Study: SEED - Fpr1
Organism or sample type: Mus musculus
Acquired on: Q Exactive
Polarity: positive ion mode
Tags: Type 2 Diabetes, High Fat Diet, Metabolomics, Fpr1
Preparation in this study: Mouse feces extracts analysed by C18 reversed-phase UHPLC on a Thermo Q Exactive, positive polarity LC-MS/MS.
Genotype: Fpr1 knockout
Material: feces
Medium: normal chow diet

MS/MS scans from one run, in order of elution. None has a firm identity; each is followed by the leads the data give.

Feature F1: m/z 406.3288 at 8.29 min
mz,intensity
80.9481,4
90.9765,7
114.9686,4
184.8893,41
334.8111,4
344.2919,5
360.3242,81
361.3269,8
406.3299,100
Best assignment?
C23H45NNaO3+; most likely C23H45NO3 as [M+Na]+. No structure assigned. Another ion of the same compound would help confirm this. Confidence 0.89.
Assigned peaks: 406.3299: C23H45NNaO3+ (precursor); 360.3242: C22H43NNaO+ (CH2O2 lost); 344.2919: C21H39NNaO+ (C2H6O2 lost)

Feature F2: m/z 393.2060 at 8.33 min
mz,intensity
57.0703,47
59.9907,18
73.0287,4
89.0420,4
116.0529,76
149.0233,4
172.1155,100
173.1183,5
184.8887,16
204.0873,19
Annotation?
C18H37N2OS3+; most likely C18H36N2OS3 as [M+H]+. No structure assigned. Confidence 0.88.
Assigned peaks: 204.0873: C9H18NS2+; 172.1155: C9H18NS+; 116.0529: C5H10NS+; 89.0420: C4H9S+; 59.9907: CH2NS+; 57.0703: C4H9+
Candidates for C18H36N2OS3 [M+H]+, with the chance of each: CCCCN(CCCC)C(=O)SSC(=S)N(CCCC)CCCC (in silico) (0.16); CCCCN(CCCC)C(=S)S(=O)C(=S)N(CCCC)CCCC (in silico) (0.03); not listed (0.81)

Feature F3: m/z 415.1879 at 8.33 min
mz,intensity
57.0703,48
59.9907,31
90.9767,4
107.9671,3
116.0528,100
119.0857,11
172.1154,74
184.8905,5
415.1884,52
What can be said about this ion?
C18H36N2NaOS3+; most likely C18H36N2OS3 as [M+Na]+. No structure assigned. Another ion of the same compound would help confirm this. Confidence 0.83.
Assigned peaks: 415.1884: C18H36N2NaOS3+ (precursor); 172.1154: C9H18NS+; 119.0857: C9H11+; 116.0528: C5H10NS+; 59.9907: CH2NS+; 57.0703: C4H9+

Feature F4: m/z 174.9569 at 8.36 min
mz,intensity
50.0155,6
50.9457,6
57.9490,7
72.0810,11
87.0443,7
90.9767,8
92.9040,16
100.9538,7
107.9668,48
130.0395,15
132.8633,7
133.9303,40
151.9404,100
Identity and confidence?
Reads as inorganic or metal-containing ion. A better scan would help confirm this. Confidence 0.78.

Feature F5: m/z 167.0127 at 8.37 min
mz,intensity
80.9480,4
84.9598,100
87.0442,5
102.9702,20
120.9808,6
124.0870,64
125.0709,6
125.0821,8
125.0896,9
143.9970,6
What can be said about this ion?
Reads as inorganic or metal-containing ion. Confidence 0.80.

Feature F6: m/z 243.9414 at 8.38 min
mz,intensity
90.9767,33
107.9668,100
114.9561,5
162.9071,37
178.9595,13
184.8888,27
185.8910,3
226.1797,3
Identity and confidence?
Reads as inorganic or metal-containing ion. Confidence 0.80.

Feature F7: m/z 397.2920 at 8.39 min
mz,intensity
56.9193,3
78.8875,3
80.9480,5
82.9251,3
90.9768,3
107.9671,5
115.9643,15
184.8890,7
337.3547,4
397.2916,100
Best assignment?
Best ion formula, uncertain: C21H42NaO5+. Another ion of the same compound would help confirm this.

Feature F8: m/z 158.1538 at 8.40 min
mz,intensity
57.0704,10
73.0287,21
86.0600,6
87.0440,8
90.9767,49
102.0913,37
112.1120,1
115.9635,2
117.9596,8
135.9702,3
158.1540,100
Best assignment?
Best ion formula, uncertain: C9H20NO+.

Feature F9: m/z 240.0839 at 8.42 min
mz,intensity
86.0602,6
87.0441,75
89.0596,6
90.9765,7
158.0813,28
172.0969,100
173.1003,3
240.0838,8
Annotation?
C9H15NNaO5+; most likely C9H15NO5 as [M+Na]+. No structure assigned. Another ion of the same compound would help confirm this. Confidence 0.76.
Assigned peaks: 240.0838: C9H15NNaO5+ (precursor); 172.0969: C8H14NO3+ (CHNaO2 lost); 158.0813: C7H12NO3+ (C2H3NaO2 lost); 89.0596: C4H9O2+; 87.0441: C4H7O2+; 86.0602: C4H8NO+

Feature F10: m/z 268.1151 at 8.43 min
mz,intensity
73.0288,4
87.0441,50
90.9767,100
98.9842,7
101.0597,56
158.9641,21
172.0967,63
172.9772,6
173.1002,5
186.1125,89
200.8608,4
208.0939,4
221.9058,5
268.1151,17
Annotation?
Low-mass fragments fit 101.0597 C5H9O2+, 87.0441 C4H7O2+. Formula: undetermined. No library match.

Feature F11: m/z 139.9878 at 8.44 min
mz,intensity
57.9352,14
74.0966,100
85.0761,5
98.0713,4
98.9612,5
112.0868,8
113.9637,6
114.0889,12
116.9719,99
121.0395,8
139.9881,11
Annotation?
Formula: undetermined. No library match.

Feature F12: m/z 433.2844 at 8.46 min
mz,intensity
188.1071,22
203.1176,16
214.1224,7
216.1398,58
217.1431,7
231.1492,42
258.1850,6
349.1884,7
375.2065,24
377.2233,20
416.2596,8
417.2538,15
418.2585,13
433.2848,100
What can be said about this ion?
Ion formula C28H37N2O2+; adduct and structure open. Likely class: Quinolines and derivatives. Confidence 0.99.
Assigned peaks: 433.2848: C28H37N2O2+ (precursor); 417.2538: C27H33N2O2+ (CH4 lost); 416.2596: C28H34NO2+ (NH3 lost); 377.2233: C24H29N2O2+ (C4H8 lost); 375.2065: C24H27N2O2+ (C4H10 lost); 258.1850: C17H24NO+; 231.1492: C14H19N2O+; 214.1224: C14H16NO+; 203.1176: C12H15N2O+; 188.1071: C12H14NO+

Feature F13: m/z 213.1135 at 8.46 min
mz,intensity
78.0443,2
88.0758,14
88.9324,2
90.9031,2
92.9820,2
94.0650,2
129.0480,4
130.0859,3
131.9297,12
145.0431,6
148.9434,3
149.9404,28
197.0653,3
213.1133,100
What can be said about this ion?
Reads as inorganic or metal-containing ion. A better scan would help confirm this. Confidence 0.78.

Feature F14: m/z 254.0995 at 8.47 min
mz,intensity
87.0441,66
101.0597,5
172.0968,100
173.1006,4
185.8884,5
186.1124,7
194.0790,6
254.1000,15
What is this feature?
[M+Na]+ of C10H17NO5; best candidate, uncertain: 2-[acetyl(2-acetyloxyethyl)amino]ethyl acetate, CC(=O)OCCN(CCOC(C)=O)C(C)=O. Likely class: Carboxylic acids and derivatives. Confidence 0.65.
Assigned peaks: 254.1000: C10H17NNaO5+ (precursor); 194.0790: C8H13NNaO3+ (C2H4O2 lost); 186.1124: C9H16NO3+ (CHNaO2 lost); 172.0968: C8H14NO3+ (C2H3NaO2 lost); 101.0597: C5H9O2+; 87.0441: C4H7O2+
Candidates for C10H17NO5 [M+Na]+, with the chance of each: 2-[acetyl(2-acetyloxyethyl)amino]ethyl acetate, CC(=O)OCCN(CCOC(C)=O)C(C)=O (0.65); not listed (0.35)

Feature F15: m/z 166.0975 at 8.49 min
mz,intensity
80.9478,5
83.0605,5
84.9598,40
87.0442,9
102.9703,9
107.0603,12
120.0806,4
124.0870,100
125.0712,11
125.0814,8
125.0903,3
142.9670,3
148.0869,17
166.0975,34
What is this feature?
C8H12N3O+; most likely C8H11N3O as [M+H]+. No structure assigned. Confidence 0.86.
Assigned peaks: 166.0975: C8H12N3O+ (precursor); 148.0869: C8H10N3+ (H2O lost); 125.0712: C6H9N2O+ (C2H3N lost); 124.0870: C6H10N3+ (C2H2O lost); 107.0603: C6H7N2+ (C2H5NO lost); 83.0605: C4H7N2+ (C4H5NO lost)
Candidates for C8H11N3O [M+H]+, with the chance of each: N-(2,4-diaminophenyl)acetamide, CC(=O)Nc1ccc(N)cc1N (0.08); CC(=O)Nc1cnc(C)nc1C (in silico) (0.05); N-(2,5-dimethylpyrimidin-4-yl)acetamide, CC(=O)Nc1nc(C)ncc1C (in silico) (0.03); not listed (0.84)

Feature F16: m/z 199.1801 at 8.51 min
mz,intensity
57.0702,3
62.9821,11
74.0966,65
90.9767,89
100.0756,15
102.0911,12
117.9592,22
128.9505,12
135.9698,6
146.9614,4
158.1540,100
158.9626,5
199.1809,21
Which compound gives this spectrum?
Best ion formula, uncertain: C11H23N2O+. Confidence 0.89.
Assigned peaks: 199.1809: C11H23N2O+ (precursor); 158.1540: C9H20NO+ (C2H3N lost); 102.0911: C5H12NO+ (C6H11N lost); 100.0756: C5H10NO+ (C6H13N lost); 74.0966: C4H12N+

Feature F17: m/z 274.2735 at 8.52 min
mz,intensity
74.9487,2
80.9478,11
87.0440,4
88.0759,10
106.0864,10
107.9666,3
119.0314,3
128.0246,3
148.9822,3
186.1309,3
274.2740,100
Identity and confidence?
Ion formula C16H36NO2+; adduct and structure open.

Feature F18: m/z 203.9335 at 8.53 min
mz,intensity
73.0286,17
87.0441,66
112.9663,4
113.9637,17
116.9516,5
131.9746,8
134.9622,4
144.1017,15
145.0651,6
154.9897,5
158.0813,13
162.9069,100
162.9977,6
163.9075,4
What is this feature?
Formula: undetermined. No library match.

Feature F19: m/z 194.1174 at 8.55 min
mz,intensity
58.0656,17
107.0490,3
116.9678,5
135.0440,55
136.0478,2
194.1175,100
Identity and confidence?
[M]+ of C11H16NO2; best candidate, uncertain: (4-carboxyphenyl)methyl-trimethylazanium, C[N+](C)(C)Cc1ccc(C(=O)O)cc1. Confidence 0.57.
Assigned peaks: 194.1175: C11H16NO2+ (precursor); 135.0440: C8H7O2+ (C3H9N lost); 107.0490: C7H7O+ (C4H9NO lost); 58.0656: C3H8N+
Candidates for C11H16NO2 [M]+, with the chance of each: (4-carboxyphenyl)methyl-trimethylazanium, C[N+](C)(C)Cc1ccc(C(=O)O)cc1 (0.57); (3-carboxyphenyl)methyl-trimethylazanium, C[N+](C)(C)Cc1cccc(C(=O)O)c1 (0.06); not listed (0.37)

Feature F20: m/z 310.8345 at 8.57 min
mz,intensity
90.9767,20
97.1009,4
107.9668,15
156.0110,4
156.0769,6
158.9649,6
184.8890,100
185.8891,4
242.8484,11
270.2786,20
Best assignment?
Reads as inorganic or metal-containing ion. Confidence 0.80.

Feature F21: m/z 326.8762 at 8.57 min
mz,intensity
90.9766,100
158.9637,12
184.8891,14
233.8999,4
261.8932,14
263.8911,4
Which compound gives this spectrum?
Reads as inorganic or metal-containing ion. Confidence 0.80.

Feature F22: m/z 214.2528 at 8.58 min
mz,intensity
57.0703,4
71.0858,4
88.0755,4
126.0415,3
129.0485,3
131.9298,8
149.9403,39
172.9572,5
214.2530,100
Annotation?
Best ion formula, uncertain: C14H32N+.

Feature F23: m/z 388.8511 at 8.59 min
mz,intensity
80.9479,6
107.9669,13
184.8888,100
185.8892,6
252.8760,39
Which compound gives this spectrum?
Reads as inorganic or metal-containing ion. Confidence 0.80.

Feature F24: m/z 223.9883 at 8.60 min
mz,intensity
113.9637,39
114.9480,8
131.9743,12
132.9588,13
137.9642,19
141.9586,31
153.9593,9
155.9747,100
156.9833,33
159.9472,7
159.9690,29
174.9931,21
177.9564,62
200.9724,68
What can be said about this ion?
Reads as inorganic or metal-containing ion. Confidence 0.80.

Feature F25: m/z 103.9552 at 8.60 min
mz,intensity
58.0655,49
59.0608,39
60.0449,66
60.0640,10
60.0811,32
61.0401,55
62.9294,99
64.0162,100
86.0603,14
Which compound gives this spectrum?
Formula: undetermined. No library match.

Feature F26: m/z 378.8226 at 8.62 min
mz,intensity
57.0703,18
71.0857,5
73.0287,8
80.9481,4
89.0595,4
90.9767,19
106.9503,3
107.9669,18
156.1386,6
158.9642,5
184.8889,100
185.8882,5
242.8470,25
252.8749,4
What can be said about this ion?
Reads as inorganic or metal-containing ion. Confidence 0.80.

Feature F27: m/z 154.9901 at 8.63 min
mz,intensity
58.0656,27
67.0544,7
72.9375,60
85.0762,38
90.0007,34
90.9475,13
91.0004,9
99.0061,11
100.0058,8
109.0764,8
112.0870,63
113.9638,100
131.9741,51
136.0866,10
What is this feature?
Reads as iron adduct ion (FeC4H7N2O+). Confidence 0.95.

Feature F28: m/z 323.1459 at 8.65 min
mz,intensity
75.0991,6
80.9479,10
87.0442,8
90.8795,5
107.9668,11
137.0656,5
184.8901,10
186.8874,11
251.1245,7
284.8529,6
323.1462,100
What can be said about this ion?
Best ion formula, uncertain: C15H24NaO6+. Another ion of the same compound would help confirm this.

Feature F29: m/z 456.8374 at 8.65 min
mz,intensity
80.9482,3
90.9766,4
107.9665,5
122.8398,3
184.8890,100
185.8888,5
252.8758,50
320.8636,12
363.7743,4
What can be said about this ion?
Reads as inorganic or metal-containing ion. Confidence 0.80.
